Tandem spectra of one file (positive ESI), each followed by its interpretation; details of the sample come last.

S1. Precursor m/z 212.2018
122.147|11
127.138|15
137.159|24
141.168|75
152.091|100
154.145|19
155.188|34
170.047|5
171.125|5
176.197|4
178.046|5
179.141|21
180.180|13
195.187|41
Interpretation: Best ion formula, uncertain: C13H26NO+. A better scan would help confirm this. Much of the strong signal is not assigned to this ion. Observed at 33.6 min.

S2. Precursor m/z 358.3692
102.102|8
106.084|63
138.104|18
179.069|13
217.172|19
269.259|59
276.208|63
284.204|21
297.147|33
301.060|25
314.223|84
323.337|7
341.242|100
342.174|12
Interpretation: Best ion formula, uncertain: C22H48NO2+. Much of the strong signal is not assigned to this ion. Observed at 33.3 min.

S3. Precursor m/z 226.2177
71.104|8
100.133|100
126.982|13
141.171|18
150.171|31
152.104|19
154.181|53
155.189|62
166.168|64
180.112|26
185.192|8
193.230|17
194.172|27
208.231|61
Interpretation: Best ion formula, uncertain: C14H28NO+. A better scan would help confirm this. Much of the strong signal is not assigned to this ion. Observed at 33.7 min.

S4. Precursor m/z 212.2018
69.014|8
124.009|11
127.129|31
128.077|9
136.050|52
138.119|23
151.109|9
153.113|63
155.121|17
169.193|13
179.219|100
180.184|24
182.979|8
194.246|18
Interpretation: Best ion formula, uncertain: C13H26NO+. Much of the strong signal is not assigned to this ion. Observed at 33.2 min.

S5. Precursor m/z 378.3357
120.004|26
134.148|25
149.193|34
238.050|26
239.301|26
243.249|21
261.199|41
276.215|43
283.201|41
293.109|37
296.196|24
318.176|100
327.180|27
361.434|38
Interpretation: Best ion formula, uncertain: C22H45NNaO2+. This ion alone may not settle the call. Much of the strong signal is not assigned to this ion. Observed at 33.2 min.

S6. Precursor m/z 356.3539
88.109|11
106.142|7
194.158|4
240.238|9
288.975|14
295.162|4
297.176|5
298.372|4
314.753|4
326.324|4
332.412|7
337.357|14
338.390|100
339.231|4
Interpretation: Best ion formula, uncertain: C22H46NO2+. Much of the strong signal is not assigned to this ion. Observed at 33.6 min.

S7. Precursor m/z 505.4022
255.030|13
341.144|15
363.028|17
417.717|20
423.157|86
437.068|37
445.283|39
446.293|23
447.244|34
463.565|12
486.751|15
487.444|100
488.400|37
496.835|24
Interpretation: Best ion formula, uncertain: C30H53N2O4+. A better scan would help confirm this. Much of the strong signal is not assigned to this ion. Observed at 33.6 min.

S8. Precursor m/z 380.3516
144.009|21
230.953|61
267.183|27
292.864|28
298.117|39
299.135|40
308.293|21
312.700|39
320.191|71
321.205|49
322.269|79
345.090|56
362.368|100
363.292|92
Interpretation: Best ion formula, uncertain: C22H47NNaO2+. This ion alone may not settle the call. Much of the strong signal is not assigned to this ion. Observed at 33.7 min.

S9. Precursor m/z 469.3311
171.094|5
183.175|2
301.319|2
327.325|3
329.246|100 "C20H34NaO2+"
343.270|4
384.353|4
385.956|3
387.108|15
401.380|3
409.309|2
411.361|22
451.507|7
452.532|3
Interpretation: C28H46NaO4+; most likely C28H46O4 as [M+Na]+. No structure assigned. A better scan would help confirm this. Observed at 33.5 min.

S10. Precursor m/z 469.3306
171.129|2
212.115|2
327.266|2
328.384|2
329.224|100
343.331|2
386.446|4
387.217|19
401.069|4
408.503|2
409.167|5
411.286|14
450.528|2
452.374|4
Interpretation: Best ion formula, uncertain: C28H46NaO4+. A better scan would help confirm this. Observed at 33.2 min.

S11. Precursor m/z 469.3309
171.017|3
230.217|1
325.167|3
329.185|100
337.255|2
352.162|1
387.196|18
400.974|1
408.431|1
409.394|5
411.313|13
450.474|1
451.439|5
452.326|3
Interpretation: Best ion formula, uncertain: C28H46NaO4+. A better scan would help confirm this. Much of the strong signal is not assigned to this ion. Observed at 33.7 min.

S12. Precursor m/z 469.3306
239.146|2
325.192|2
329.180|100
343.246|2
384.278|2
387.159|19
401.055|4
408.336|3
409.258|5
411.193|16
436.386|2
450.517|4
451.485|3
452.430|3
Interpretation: Best ion formula, uncertain: C28H46NaO4+. A better scan would help confirm this. Much of the strong signal is not assigned to this ion. Observed at 33.4 min.

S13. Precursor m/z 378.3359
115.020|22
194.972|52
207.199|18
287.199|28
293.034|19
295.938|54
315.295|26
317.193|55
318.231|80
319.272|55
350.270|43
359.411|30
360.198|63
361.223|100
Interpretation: Best ion formula, uncertain: C22H45NNaO2+. This ion alone may not settle the call. Much of the strong signal is not assigned to this ion. Observed at 33.7 min.

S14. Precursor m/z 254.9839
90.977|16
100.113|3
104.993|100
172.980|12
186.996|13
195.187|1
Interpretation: Likely salt cluster ion: C5H7O6Na4+. Observed at 33.3 min.

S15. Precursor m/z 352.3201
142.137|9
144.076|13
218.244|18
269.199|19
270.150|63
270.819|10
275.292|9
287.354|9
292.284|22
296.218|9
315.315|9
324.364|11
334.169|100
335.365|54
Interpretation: Best ion formula, uncertain: C20H43NNaO2+. This ion alone may not settle the call. Much of the strong signal is not assigned to this ion. Observed at 33.6 min.

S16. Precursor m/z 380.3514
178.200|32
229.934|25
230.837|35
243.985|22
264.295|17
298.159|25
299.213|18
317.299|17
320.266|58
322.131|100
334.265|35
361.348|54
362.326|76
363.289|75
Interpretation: Best ion formula, uncertain: C22H47NNaO2+. This ion alone may not settle the call. Much of the strong signal is not assigned to this ion. Observed at 33.2 min.

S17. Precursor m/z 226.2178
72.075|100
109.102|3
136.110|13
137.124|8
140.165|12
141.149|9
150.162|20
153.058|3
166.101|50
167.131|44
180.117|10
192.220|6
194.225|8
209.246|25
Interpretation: Best ion formula, uncertain: C14H28NO+. A better scan would help confirm this. Much of the strong signal is not assigned to this ion. Observed at 33.5 min.

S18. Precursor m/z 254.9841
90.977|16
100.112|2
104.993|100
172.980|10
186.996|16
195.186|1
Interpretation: Likely salt cluster ion: C5H7O6Na4+. Observed at 33.7 min.

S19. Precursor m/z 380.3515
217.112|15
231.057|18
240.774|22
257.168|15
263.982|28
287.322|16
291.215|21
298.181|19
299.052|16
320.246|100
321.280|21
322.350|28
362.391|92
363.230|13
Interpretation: Best ion formula, uncertain: C22H47NNaO2+. This ion alone may not settle the call. Observed at 33.5 min.

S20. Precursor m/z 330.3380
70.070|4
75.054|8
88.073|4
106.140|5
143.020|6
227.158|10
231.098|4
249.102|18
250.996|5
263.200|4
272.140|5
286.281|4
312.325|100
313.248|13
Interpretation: Best ion formula, uncertain: C20H44NO2+. Observed at 33.5 min.

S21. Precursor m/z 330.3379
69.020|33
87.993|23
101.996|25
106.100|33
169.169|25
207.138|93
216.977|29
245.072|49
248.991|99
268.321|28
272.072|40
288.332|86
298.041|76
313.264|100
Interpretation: Best ion formula, uncertain: C20H44NO2+. Much of the strong signal is not assigned to this ion. Observed at 33.3 min.

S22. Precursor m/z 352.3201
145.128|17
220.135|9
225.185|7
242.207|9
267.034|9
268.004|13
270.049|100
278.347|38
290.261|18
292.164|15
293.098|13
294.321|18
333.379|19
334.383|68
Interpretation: Best ion formula, uncertain: C20H43NNaO2+. This ion alone may not settle the call. Much of the strong signal is not assigned to this ion. Observed at 33.3 min.

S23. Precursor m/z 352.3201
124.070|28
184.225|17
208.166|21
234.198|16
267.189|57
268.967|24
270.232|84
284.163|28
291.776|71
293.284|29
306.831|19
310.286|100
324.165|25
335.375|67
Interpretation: Best ion formula, uncertain: C20H43NNaO2+. This ion alone may not settle the call. Much of the strong signal is not assigned to this ion. Observed at 33.4 min.

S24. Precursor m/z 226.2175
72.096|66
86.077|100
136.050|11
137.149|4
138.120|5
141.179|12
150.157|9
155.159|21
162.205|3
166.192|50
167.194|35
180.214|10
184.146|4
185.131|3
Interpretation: Best ion formula, uncertain: C14H28NO+. A better scan would help confirm this. Much of the strong signal is not assigned to this ion. Observed at 33.4 min.

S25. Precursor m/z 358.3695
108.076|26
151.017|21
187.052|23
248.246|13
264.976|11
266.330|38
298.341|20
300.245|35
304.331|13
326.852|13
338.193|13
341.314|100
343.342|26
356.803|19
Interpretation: Best ion formula, uncertain: C22H48NO2+. Observed at 33.7 min.

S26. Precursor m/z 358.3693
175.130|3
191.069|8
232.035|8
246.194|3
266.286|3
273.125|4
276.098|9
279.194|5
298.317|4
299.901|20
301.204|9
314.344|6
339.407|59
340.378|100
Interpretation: Best ion formula, uncertain: C22H48NO2+. Much of the strong signal is not assigned to this ion. Observed at 33.5 min.

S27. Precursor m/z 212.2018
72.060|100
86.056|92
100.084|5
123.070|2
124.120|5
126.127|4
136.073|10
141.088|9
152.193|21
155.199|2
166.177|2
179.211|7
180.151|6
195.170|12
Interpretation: Best ion formula, uncertain: C13H26NO+. A better scan would help confirm this. Much of the strong signal is not assigned to this ion. Observed at 33.4 min.

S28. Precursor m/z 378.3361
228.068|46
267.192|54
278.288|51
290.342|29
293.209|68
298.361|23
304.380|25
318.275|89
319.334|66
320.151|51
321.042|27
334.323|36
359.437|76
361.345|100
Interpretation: The ion is C22H45NNaO2+. This ion alone may not settle the call. Much of the strong signal is not assigned to this ion. Observed at 33.5 min.

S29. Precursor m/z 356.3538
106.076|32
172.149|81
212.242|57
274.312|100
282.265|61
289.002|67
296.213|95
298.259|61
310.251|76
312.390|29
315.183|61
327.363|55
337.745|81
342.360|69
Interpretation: The ion is C22H46NO2+. Much of the strong signal is not assigned to this ion. Observed at 33.5 min.

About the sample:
Organism: Homo sapiens
Mass spectrometer: LTQ Orbitrap Velos
Study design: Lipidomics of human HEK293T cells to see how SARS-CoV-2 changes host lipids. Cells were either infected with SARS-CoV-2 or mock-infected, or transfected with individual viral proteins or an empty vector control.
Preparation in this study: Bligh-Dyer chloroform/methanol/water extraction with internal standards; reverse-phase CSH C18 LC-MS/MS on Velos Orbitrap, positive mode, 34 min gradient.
Run details: strain: HEK293T; treatment: empty vector control (PLVX); material: cells; time: 48 h
Study: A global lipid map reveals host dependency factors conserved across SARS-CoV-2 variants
